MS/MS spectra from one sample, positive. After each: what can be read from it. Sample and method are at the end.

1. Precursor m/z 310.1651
main peaks, 10-100%: 310.164 [C16H24NO5+ (precursor)]
other peaks, 0-10%: 70.065 [C4H8N+]	83.060	85.028 [C4H5O2+]	113.059 [C6H9O2+]	124.112 [C8H14N+]	127.038 [C6H7O3+]	167.117	213.123	248.113	292.117	292.154 [C16H22NO4+ (loss of H2O)]	293.113	293.185
Annotation: Tentative composition C16H24NO5+. This scan alone may not settle the call. (p = 0.82). Elutes at 1.3 min.

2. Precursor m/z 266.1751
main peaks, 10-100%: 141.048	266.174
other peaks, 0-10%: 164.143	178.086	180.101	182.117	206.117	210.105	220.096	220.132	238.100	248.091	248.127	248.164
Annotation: Likely formula C15H23NO3 ([M+H]+, ion C15H24NO3+). Elutes at 1.7 min.

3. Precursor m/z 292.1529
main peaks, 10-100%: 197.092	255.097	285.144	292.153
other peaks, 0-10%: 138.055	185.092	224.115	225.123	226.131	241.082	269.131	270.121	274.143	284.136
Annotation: Precursor loses H2O to 274.143. Fragments with one fitting formula: 138.055 C7H8NO2+. No confident formula. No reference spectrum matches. Elutes at 1.3 min.

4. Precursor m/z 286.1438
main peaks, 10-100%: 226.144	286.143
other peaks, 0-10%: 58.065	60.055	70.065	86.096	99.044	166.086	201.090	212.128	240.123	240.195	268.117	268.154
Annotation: Likely formula C17H19NO3 ([M+H]+, ion C17H20NO3+). Elutes at 1.6 min.

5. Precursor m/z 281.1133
main peaks, 10-100%: 120.081 [C8H10N+]	123.079	152.070 [C8H10NO2+]	217.097 [C12H13N2O2+ (loss of CH2O2 + H2O)]	235.108 [C12H15N2O3+ (loss of CH2O2)]	245.092 [C13H13N2O3+ (loss of 2 H2O)]	245.128	263.103 [C13H15N2O4+ (loss of H2O)]	263.139	281.113 [C13H17N2O5+ (precursor)]
other peaks, 0-10%: 122.071	195.076 [C9H11N2O3+ (loss of C4H6O2)]	209.092 [C10H13N2O3+ (loss of C3H4O2)]	219.113 [C12H15N2O2+ (loss of CH2O3)]
Annotation: Likely formula C13H16N2O5 ([M+H]+, ion C13H17N2O5+). (p = 0.86). Elutes at 1.6 min.

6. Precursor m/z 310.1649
main peaks, 10-100%: 310.164 [C16H24NO5+ (precursor)]
other peaks, 0-10%: 70.065 [C4H8N+]	120.080 [C8H10N+]	141.048	204.102 [C12H14NO2+]	246.112 [C14H16NO3+ (loss of C2H8O2)]	250.107 [C13H16NO4+ (loss of C3H8O)]	264.123 [C14H18NO4+ (loss of C2H6O)]	278.085	292.080	292.117	292.132	292.154 [C16H22NO4+ (loss of H2O)]	293.113
Annotation: Ion formula C16H24NO5+; adduct and structure open. This ion alone may not settle the call. (p = 0.94). Elutes at 1.7 min.

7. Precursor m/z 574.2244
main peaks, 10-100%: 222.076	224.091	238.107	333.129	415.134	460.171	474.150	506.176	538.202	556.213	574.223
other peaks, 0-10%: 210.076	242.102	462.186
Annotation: Precursor loses H2O to 556.213, 2 H2O to 538.202. Formula candidates: C24H36N3O13+ 0.47. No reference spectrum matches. Elutes at 1.4 min.

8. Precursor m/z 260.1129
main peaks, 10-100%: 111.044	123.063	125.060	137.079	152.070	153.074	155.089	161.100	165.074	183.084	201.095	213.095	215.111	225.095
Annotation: Tentative composition C11H18NO6+. This scan alone may not settle the call. Some main peaks are unassigned, so the spectrum may be mixed. Elutes at 1.4 min.

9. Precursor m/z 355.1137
main peaks, 10-100%: 275.102 [C14H15N2O4+ (loss of CH4O4)]	291.097 [C14H15N2O5+ (loss of CH2O2 + H2O)]	319.092 [C15H15N2O6+ (loss of 2 H2O)]	337.103 [C15H17N2O7+ (loss of H2O)]	337.140	355.113 [C15H19N2O8+ (precursor)]
other peaks, 0-10%: 126.024	229.097 [C13H13N2O2+]	247.107 [C13H15N2O3+]	252.044	293.112 [C14H17N2O5+ (loss of CH2O3)]	308.900	309.108 [C14H17N2O6+ (loss of CH2O2)]	311.117
Annotation: Likely formula C15H18N2O8 ([M+H]+, ion C15H19N2O8+). (p = 0.85). Elutes at 1.2 min.
Candidates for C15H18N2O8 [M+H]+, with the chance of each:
O=C(O)CCCC(NC=CC1=CC(C(=O)O)=NC(C(=O)O)C1)C(=O)O (in silico), p=0.08
Nc1c(CC(=O)O)c(N)c(CC(=O)O)c(CC(=O)O)c1CCC(=O)O, p=0.04
Nc1c(CCC(=O)O)c(CC(=O)O)c(N)c(CC(=O)O)c1CC(=O)O, p=0.03
none of these, p=0.85

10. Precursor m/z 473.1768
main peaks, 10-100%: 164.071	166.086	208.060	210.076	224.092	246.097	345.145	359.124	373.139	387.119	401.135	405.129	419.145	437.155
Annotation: Likely calcium adduct ion: CaC16H35NO12+. (p = 0.56). Elutes at 1.4 min.

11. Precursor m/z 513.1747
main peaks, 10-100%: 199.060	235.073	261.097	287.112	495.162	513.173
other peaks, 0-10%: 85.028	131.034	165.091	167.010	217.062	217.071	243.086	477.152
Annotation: Precursor loses H2O to 495.162, 2 H2O to 477.152. Fragments with one fitting formula: 165.091 C10H13O2+, 131.034 C5H7O4+, 85.028 C4H5O2+. Formula candidates: C26H26N4NaO6+ 0.13. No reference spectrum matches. Elutes at 1.6 min.

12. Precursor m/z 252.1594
main peaks, 10-100%: 252.159 [C14H22NO3+ (precursor)]
other peaks, 0-10%: 83.049 [C5H7O+]	111.044 [C6H7O2+]	124.075 [C7H10NO+]	162.091 [C10H12NO+ (loss of C4H10O2)]	166.122 [C10H16NO+ (loss of C4H6O2)]	180.101 [C10H14NO2+ (loss of C4H8O)]	192.101 [C11H14NO2+ (loss of C3H8O)]	192.138 [C12H18NO+ (loss of C2H4O2)]	206.117 [C12H16NO2+ (loss of C2H6O)]	234.075	234.095	234.112	234.148 [C14H20NO2+ (loss of H2O)]
Annotation: Tentative composition C14H22NO3+. This scan alone may not settle the call. (p = 0.87). Elutes at 1.4 min.

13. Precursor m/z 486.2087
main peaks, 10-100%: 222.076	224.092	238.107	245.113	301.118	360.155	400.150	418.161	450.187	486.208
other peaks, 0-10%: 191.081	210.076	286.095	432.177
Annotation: Precursor loses 2 H2O to 450.187. No confident formula. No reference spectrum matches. Elutes at 1.4 min.

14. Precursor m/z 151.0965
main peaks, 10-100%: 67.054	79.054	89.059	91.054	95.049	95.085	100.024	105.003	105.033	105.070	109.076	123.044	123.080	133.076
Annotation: Likely formula C6H14O4 ([M+H]+, ion C6H15O4+). Elutes at 1.3 min.

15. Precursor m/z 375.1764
main peaks, 10-100%: 287.124 [C12H19N2O6+ (loss of C4H8O2)]	375.176 [C16H27N2O8+ (precursor)]
other peaks, 0-10%: 86.096 [C5H12N+]	126.055 [C6H8NO2+]	128.070 [C6H10NO2+]	161.128 [C7H17N2O2+]	170.081 [C8H12NO3+]	187.144 [C9H19N2O2+]	196.126	243.134 [C11H19N2O4+]	357.109	357.144	357.311	360.152 [C15H24N2O8+•]
Annotation: Tentative composition C16H27N2O8+. (p = 0.65). Elutes at 1.7 min.

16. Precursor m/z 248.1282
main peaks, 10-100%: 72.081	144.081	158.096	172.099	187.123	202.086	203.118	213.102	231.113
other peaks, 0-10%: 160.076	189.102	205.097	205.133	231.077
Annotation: Tentative composition C14H18NO3+. Some main peaks are unassigned, so the spectrum may be mixed. Elutes at 1.7 min.

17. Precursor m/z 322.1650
main peaks, 10-100%: 322.164 [C17H24NO5+ (precursor)]
other peaks, 0-10%: 122.071	162.112 [C7H16NO3+]	163.099 [C10H13NO+•]	164.106 [C10H14NO+]	168.065 [C8H10NO3+]	194.117 [C11H16NO2+]	196.006	277.117	278.059	304.117	304.133	304.155 [C17H22NO4+ (loss of H2O)]	305.113
Annotation: Ion formula C17H24NO5+; adduct and structure open. This scan alone may not settle the call. (p = 0.94). Elutes at 1.7 min.

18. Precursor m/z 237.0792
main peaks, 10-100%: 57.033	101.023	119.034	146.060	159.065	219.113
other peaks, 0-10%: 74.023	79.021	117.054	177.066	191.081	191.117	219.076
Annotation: Fragments with one fitting formula: 159.065 C7H11O4+, 119.034 C4H7O4+, 117.054 C5H9O3+, 101.023 C4H5O3+, 57.033 C3H5O+. No confident formula. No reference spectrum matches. Elutes at 1.2 min.

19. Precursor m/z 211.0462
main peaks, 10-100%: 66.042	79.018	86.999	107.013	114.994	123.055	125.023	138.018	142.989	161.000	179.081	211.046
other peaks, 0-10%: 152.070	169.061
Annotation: Fragments with one fitting formula: 123.055 C6H7N2O+, 79.018 C5H3O+. No confident formula. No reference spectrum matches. Elutes at 1.2 min.

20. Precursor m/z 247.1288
main peaks, 10-100%: 72.080 [C4H10N+]	73.084	84.044 [C4H6NO+]	85.047	118.086 [C5H12NO2+]	119.089	130.050 [C5H8NO3+]	131.053	185.100	230.117	231.105
other peaks, 0-10%: 55.054 [C4H7+]	157.105	184.097 [C9H14NO3+ (loss of CH5NO2)]
Annotation: Likely formula C10H18N2O5 ([M+H]+, ion C10H19N2O5+). Likely class: Carboxylic acids and derivatives. (p = 0.84). Elutes at 1.6 min.
Candidates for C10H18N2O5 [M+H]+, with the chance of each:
2-amino-5-[[(1S)-1-carboxybutyl]amino]-5-oxopentanoic acid, CCCC(NC(=O)CCC(N)C(=O)O)C(=O)O, p=0.24
gamma-glutamylvaline, CC(C)C(NC(=O)CCC(N)C(=O)O)C(=O)O, p=0.20
4-amino-5-[[(1S)-1-carboxybutyl]amino]-5-oxopentanoic acid, CCCC(NC(=O)C(N)CCC(=O)O)C(=O)O, p=0.04
none of these, p=0.52

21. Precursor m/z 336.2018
main peaks, 10-100%: 144.102 [C7H14NO2+]	162.112 [C7H16NO3+]	304.175 [C14H26NO6+ (loss of CH4O)]	336.202 [C15H30NO7+ (precursor)]
other peaks, 0-10%: 176.128 [C8H18NO3+]
Annotation: Likely formula C15H29NO7 ([M+H]+, ion C15H30NO7+). (p = 0.72). Elutes at 1.4 min.

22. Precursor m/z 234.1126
main peaks, 10-100%: 97.028 [C5H5O2+]	126.055 [C6H8NO2+]	138.055 [C7H8NO2+ (loss of C6H8O)]	145.049	162.091 [C10H12NO+ (loss of C3H4O2)]	176.070 [C10H10NO2+ (loss of C3H6O)]	176.107 [C11H14NO+ (loss of C2H2O2)]	190.086 [C11H12NO2+ (loss of C2H4O)]	190.122 [C12H16NO+ (loss of CO2)]	192.102 [C11H14NO2+ (loss of C2H2O)]	201.075	218.081 [C12H12NO3+ (loss of CH4)]	218.103	218.117
Annotation: Tentative composition C13H16NO3+. May be an in-source fragment. (p = 0.88). Elutes at 1.5 min.

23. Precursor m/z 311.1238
main peaks, 10-100%: 122.071	275.102 [C14H15N2O4+ (loss of 2 H2O)]	293.113 [C14H17N2O5+ (loss of H2O)]	311.124 [C14H19N2O6+ (precursor)]
other peaks, 0-10%: 70.065 [C4H8N+]	83.060 [C4H7N2+]	247.108 [C13H15N2O3+ (loss of CH2O2 + H2O)]	249.123 [C13H17N2O3+ (loss of CH2O3)]	251.104	265.083	265.118 [C13H17N2O4+ (loss of CH2O2)]	293.077	293.150	294.097 [C14H16NO6+ (loss of NH3)]
Annotation: Tentatively O=C(O)CCCCN=CC=C1C=C(C(=O)O)NC(C(=O)O)C1 (C14H18N2O6, [M+H]+). (p = 0.61). Elutes at 1.4 min.
Candidates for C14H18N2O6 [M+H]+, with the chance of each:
O=C(O)CCCCN=CC=C1C=C(C(=O)O)NC(C(=O)O)C1, p=0.61
O=C(O)CCCNC1=CC(=O)C(NCCCC(=O)O)=CC1=O, p=0.04
Valine-betaxanthin, CC(C)C(N=CC=C1C=C(C(=O)O)NC(C(=O)O)C1)C(=O)O, p=0.04
none of these, p=0.31

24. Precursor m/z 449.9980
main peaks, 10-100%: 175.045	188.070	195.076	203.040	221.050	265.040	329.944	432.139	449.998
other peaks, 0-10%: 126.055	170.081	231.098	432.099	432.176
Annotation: Fragments with one fitting formula: 170.081 C8H12NO3+, 126.055 C6H8NO2+. Formula candidates: C18H13ClN3O5S2+ 0.17. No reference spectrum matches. Elutes at 1.6 min.

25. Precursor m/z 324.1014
main peaks, 10-100%: 74.060 [C3H8NO+]	84.044 [C4H6NO+]	95.060 [C5H7N2+]	96.068	127.032 [C5H7N2S+]	128.070 [C6H10NO2+]	130.086 [C6H12NO2+]	146.081 [C6H12NO3+]	193.043 [C9H9N2OS+]	237.069 [C11H13N2O2S+ (loss of C3H5NO2)]	249.069 [C12H13N2O2S+ (loss of C2H5NO2)]	280.111 [C13H18N3O2S+ (loss of CO2)]	292.139	324.102 [C14H18N3O4S+ (precursor)]
Annotation: Tentative composition C14H18N3O4S+. (p = 0.77). Elutes at 1.2 min.

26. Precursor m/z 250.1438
main peaks, 10-100%: 250.143 [C14H20NO3+ (precursor)]
other peaks, 0-10%: 98.060 [C5H8NO+]	126.055 [C6H8NO2+]	138.055 [C7H8NO2+]	140.070 [C7H10NO2+]	176.107 [C11H14NO+ (loss of C3H6O2)]	190.086 [C11H12NO2+ (loss of C3H8O)]	190.122 [C12H16NO+ (loss of C2H4O2)]	204.102 [C12H14NO2+ (loss of C2H6O)]	204.138 [C13H18NO+ (loss of CH2O2)]	206.117 [C12H16NO2+ (loss of C2H4O)]	232.096	232.117	232.133 [C14H18NO2+ (loss of H2O)]
Annotation: Ion formula C14H20NO3+; adduct and structure open. (p = 0.95). Elutes at 1.6 min.

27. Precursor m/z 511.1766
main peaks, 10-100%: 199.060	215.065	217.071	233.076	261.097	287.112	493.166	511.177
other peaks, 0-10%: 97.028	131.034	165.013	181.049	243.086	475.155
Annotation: Precursor loses H2O to 493.166, 2 H2O to 475.155. Formula candidates: C19H31N2O14+ 0.84. If C19H31N2O14+: fragment formulas: 493.166 C19H29N2O13+, 475.155 C19H27N2O12+, 287.112 C13H19O7+, 261.097 C11H17O7+, 243.086 C11H15O6+, 233.076 C8H13N2O6+, 217.071 C9H13O6+, 215.065 C8H11N2O5+, 199.060 C9H11O5+, 181.049 C9H9O4+, 165.013 C3H5N2O6+, 131.034 C5H7O4+, 97.028 C5H5O2+. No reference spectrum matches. Elutes at 1.7 min.

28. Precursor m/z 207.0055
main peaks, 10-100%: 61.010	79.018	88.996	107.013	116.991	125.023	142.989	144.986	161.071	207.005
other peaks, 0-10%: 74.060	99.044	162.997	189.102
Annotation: Tentative composition C8H8KO4+. This ion alone may not settle the call. Some main peaks are unassigned, so the spectrum may be mixed. Elutes at 1.2 min.

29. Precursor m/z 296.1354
main peaks, 10-100%: 296.134 [C12H18N5O4+ (precursor)]
other peaks, 0-10%: 83.049 [C5H7O+]	88.039 [C3H6NO2+]	97.028 [C5H5O2+]	99.044 [C5H7O2+]	100.075 [C5H10NO+]	178.086 [C10H12NO2+]	180.101 [C10H14NO2+]	236.091	236.113 [C10H14N5O2+ (loss of C2H4O2)]	236.128	278.102 [C12H14N4O4+•]	278.123	278.139
Annotation: Tentative composition C12H18N5O4+. The call may need more than this one scan. (p = 0.76). Elutes at 1.3 min.
Candidates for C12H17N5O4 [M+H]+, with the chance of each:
N6,N6-Dimethyladenosine, CN(C)c1ncnc2c1ncn2C1OC(CO)C(O)C1O, p=0.30
none of these, p=0.70

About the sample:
MS platform: Orbitrap Fusion Lumos
Material: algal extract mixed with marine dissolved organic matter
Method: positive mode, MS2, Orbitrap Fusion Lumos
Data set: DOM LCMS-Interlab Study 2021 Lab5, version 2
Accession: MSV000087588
